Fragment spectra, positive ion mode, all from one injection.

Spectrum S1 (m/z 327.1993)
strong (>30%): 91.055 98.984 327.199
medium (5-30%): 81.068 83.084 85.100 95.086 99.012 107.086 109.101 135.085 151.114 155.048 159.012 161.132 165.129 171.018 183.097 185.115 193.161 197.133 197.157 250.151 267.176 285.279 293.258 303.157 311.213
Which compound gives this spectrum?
Ion formula probably C18H31O3S+. This scan alone may not settle the call. RT 6.0 min.

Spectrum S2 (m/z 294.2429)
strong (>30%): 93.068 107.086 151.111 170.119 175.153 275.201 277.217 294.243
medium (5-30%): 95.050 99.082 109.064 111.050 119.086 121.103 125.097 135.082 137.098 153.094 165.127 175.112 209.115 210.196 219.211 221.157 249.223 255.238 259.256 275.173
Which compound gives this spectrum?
Composition C18H32NO2+; not identified further. RT 6.0 min.

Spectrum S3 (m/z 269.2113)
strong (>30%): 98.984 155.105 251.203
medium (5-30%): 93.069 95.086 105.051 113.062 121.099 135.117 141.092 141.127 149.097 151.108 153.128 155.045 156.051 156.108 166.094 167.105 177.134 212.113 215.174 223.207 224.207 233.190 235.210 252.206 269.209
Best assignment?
Composition C16H29O3+; not identified further. RT 6.0 min.

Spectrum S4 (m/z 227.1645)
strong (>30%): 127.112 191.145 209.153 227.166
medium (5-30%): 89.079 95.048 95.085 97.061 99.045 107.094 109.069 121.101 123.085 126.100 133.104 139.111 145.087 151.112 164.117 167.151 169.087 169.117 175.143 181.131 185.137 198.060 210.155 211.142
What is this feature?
Neutral losses: H2O to 209.153. Fragments with one fitting formula: 121.101 C9H13+, 99.045 C5H7O2+, 95.085 C7H11+. RT 6.0 min.

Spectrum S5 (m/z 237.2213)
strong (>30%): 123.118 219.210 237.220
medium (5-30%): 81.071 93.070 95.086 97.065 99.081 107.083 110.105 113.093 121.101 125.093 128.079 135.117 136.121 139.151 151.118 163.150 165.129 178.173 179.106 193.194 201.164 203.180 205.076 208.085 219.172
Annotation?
Composition C16H29O+; not identified further. RT 6.0 min.

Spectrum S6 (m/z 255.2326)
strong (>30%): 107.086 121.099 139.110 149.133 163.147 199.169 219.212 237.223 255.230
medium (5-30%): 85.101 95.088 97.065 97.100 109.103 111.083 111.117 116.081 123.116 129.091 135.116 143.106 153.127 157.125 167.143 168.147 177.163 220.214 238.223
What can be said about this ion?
Composition C16H31O2+; not identified further. This scan alone may not settle the call. RT 6.0 min.

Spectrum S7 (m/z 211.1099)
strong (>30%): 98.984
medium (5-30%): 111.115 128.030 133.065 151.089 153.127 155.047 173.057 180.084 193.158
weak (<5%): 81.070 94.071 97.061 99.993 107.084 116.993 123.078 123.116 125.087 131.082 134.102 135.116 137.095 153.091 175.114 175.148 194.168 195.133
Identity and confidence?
Tentatively Di-n-butyl phosphate, CCCCOP(=O)(O)OCCCC (C8H19O4P, [M+H]+). Class: Organic phosphoric acids and derivatives. RT 6.0 min.
Structure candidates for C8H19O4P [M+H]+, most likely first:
  Di-n-butyl phosphate, CCCCOP(=O)(O)OCCCC, p=56%
  not listed, p=44%
Peak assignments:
  98.984 = H4O4P+
  155.047 = C4H12O4P+ (C4H8 lost)

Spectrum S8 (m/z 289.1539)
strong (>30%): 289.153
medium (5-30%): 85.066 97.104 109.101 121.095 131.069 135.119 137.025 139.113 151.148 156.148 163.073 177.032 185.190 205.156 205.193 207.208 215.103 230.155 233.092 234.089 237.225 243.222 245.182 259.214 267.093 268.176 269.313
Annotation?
Composition C12H27NaO4P+; not identified further. This ion alone may not settle the call. RT 6.0 min.

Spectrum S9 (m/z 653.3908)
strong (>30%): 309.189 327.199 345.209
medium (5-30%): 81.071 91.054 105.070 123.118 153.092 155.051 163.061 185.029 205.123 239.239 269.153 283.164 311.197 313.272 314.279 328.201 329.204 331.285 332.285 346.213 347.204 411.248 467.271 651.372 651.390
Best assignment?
Ion formula probably C35H57O11+. This scan alone may not settle the call. RT 6.1 min.

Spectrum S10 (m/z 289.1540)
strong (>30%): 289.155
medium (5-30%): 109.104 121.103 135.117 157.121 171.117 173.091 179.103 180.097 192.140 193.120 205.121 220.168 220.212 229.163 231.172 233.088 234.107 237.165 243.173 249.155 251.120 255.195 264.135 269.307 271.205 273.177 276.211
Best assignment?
Ion formula probably C12H27NaO4P+. This ion alone may not settle the call. RT 6.1 min.

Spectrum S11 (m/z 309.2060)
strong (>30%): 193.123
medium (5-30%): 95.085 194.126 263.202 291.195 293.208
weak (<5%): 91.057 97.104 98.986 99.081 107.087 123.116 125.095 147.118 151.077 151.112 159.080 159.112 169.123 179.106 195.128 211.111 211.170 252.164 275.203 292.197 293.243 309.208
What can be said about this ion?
A weak lead: FA 18:4;O2, C18H28O4, [M+H]+. RT 6.1 min.
Peak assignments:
  95.085 = C7H11+
  99.081 = C6H11O+
  193.123 = C12H17O2+
  211.170 = C13H23O2+ (C5H6O2 lost)
  263.202 = C17H27O2+ (CH2O2 lost)
  291.195 = C18H27O3+ (H2O lost)
  309.208 = C18H29O4+ (precursor)

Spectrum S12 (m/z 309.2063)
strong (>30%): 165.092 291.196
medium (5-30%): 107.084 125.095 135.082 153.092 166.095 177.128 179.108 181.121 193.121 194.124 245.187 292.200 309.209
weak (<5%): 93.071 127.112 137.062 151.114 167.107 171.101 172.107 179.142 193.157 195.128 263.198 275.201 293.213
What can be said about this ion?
A weak lead: FA 18:4;O2, C18H28O4, [M+H]+. RT 6.1 min.
Peak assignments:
  125.095 = C8H13O+
  165.092 = C10H13O2+
  177.128 = C12H17O+
  179.108 = C11H15O2+
  193.121 = C12H17O2+
  291.196 = C18H27O3+ (H2O lost)
  309.209 = C18H29O4+ (precursor)

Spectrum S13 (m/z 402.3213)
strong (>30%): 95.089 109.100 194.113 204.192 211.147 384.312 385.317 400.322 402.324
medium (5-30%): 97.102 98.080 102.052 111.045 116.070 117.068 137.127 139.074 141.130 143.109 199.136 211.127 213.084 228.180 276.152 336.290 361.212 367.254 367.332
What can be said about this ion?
Ion formula probably C22H44NO5+. RT 6.1 min.

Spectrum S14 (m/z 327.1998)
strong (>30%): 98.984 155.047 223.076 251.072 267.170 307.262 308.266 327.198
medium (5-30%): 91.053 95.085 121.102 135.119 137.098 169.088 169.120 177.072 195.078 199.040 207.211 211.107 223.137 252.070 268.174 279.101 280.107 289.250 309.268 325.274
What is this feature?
Ion formula probably C18H31O3S+. This scan alone may not settle the call. Some main peaks are unassigned, so the spectrum may be mixed. RT 6.2 min.

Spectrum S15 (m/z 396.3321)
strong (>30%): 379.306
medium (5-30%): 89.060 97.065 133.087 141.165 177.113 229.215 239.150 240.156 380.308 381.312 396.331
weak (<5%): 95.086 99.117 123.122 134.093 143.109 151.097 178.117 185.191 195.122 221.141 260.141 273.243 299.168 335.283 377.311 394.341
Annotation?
[M+NH4]+ of C20H42O6; a weak lead is 2-[2-[2-[2-(2-decoxyethoxy)ethoxy]ethoxy]ethoxy]ethanol, CCCCCCCCCCOCCOCCOCCOCCOCCO or something close to it. RT 6.3 min.
Structure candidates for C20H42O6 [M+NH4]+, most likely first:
  2-[2-[2-[2-(2-decoxyethoxy)ethoxy]ethoxy]ethoxy]ethanol, CCCCCCCCCCOCCOCCOCCOCCOCCO, p=35%
  CC(C)CCCCCCCOCCOCCOCCOCCOCCO, p=11%
  CCCCCCC(C)CCOCCOCCOCCOCCOCCO, p=5%
  CCCCC(C)CCCCOCCOCCOCCOCCOCCO, p=5%
  CCCCCCCC(C)COCCOCCOCCOCCOCCO, p=5%
  not listed, p=39%
Peak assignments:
  89.060 = C4H9O2+
  97.065 = C6H9O+
  133.087 = C6H13O3+
  141.165 = C10H21+
  177.113 = C8H17O4+
  239.150 = C10H23O6+
  379.306 = C20H43O6+ (NH3 lost)
  396.331 = C20H46NO6+ (precursor)

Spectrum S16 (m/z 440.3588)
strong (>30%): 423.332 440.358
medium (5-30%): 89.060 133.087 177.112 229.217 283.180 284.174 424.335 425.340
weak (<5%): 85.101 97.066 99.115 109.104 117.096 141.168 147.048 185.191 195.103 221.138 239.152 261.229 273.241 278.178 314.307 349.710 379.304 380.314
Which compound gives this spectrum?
[M+NH4]+ of C22H46O7; a weak lead is CCCCCCCCCCOCCOCCOCCOCCOCCOCCO or something close to it. Class: Organooxygen compounds. RT 6.3 min.
Structure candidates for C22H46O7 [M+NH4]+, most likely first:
  CCCCCCCCCCOCCOCCOCCOCCOCCOCCO, p=59%
  CC(C)CCCCCCCOCCOCCOCCOCCOCCOCCO, p=5%
  CCCCCC(CCC)COCCOCCOCCOCCOCCOCCO, p=3%
  not listed, p=33%
Peak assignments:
  85.101 = C6H13+
  89.060 = C4H9O2+
  133.087 = C6H13O3+
  177.112 = C8H17O4+
  229.217 = C14H29O2+
  423.332 = C22H47O7+ (NH3 lost)
  440.358 = C22H50NO7+ (precursor)

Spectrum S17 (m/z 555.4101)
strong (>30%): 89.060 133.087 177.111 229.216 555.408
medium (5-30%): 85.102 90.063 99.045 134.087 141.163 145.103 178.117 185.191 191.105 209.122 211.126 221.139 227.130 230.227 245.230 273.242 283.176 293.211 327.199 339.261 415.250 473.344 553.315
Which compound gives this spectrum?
Ion C28H59O10+, likely [M+H]+ of C28H58O10; structure open. RT 6.3 min.
Structure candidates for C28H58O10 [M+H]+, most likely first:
  OCCOCCOCCOCCOCCCCCCCCCCCCOCCOCCOCCOCCO, p=29%
  CCCCCCCCCCOCCOCCOCCOCCOCCOCCOCCOCCOCCO, p=9%
  not listed, p=62%
Peak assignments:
  85.102 = C6H13+
  89.060 = C4H9O2+
  133.087 = C6H13O3+
  141.163 = C10H21+
  177.111 = C8H17O4+
  185.191 = C12H25O+
  221.139 = C10H21O5+
  229.216 = C14H29O2+
  273.242 = C16H33O3+
  283.176 = C12H27O7+
  293.211 = C18H29O3+
  327.199 = C14H31O8+
  555.408 = C28H59O10+ (precursor)

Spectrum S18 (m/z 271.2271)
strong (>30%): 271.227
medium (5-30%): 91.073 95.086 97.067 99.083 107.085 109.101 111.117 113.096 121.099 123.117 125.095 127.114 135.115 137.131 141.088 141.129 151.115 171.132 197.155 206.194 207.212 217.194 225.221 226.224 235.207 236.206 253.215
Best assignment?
Ion C16H31O3+, likely [M+H]+ of C16H30O3; structure open. RT 6.3 min.

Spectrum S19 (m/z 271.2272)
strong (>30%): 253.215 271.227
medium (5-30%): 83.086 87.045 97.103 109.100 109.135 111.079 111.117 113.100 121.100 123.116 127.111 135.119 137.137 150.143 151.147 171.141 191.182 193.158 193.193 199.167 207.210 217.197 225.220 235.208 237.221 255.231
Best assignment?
Composition C16H31O3+; not identified further. This scan alone may not settle the call. RT 6.3 min.

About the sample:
Listed for the study as a whole: Homo sapiens, environmental samples
Acquired on: maXis
Preparation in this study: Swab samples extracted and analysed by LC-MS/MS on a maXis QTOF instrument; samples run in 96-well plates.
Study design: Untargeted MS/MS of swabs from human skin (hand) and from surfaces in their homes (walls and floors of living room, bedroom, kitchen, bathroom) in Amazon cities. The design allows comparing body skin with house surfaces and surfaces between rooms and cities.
Run details: material: house wall surface
Dataset: Amazon skin and environmental samples
Accession: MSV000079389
